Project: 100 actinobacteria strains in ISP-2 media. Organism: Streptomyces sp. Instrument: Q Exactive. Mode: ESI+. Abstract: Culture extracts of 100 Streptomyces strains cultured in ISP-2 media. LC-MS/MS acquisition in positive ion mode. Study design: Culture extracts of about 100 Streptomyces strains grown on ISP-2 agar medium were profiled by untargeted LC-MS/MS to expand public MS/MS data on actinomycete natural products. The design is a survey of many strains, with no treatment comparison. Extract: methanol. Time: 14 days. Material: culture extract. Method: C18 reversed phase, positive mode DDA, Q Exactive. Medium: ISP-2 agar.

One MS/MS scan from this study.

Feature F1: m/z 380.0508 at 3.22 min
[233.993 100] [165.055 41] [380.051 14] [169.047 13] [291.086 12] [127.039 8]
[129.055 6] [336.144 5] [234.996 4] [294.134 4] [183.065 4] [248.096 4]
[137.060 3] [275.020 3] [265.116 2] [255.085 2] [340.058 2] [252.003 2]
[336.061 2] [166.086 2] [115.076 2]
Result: Neutral losses: C6H10O4 to 233.993. By mass alone: 129.055 C6H9O3+, 127.039 C6H7O3+.
